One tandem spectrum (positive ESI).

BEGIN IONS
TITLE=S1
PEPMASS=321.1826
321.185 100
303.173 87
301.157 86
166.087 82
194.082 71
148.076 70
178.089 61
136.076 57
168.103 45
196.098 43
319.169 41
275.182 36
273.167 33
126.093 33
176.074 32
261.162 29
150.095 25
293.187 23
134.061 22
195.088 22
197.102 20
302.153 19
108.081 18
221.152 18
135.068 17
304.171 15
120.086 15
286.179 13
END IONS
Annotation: Likely formula C17H24N2O4 ([M+H]+, ion C17H25N2O4+). This scan alone may not settle the call. Observed at 3.8 min.
Peaks: 321.185 C17H25N2O4+ precursor; 303.173 C17H23N2O3+ (H2O lost); 293.187 C16H25N2O3+ (CO lost); 261.162 C15H21N2O2+ (C2H4O2 lost); 196.098 C10H14NO3+ (C7H11NO lost); 194.082 C10H12NO3+ (C7H13NO lost); 168.103 C9H14NO2+ (C8H11NO2 lost); 166.087 C9H12NO2+ (C8H13NO2 lost); 148.076 C9H10NO+ (C8H15NO3 lost); 136.076 C8H10NO+ (C9H15NO3 lost); 135.068 C5H11O4+ (C12H14N2 lost); 134.061 C8H8NO+ (C9H17NO3 lost); 126.093 C7H12NO+ (C10H13NO3 lost); 108.081 C7H10N+

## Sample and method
Organism or sample type: Mus musculus
Instrument: maXis
Preparation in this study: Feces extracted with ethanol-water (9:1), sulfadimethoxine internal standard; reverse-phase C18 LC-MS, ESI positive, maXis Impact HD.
Sample metadata: time: 11 months; method: reverse phase C18, ESI positive, maXis Impact HD; material: feces; antibiotics: none; health: NASH, HCC, CD8KO; extract: ethanol-water (9:1); treatment: high-fat diet; strain: C57Bl/6; genotype: Cd8a knockout
Title: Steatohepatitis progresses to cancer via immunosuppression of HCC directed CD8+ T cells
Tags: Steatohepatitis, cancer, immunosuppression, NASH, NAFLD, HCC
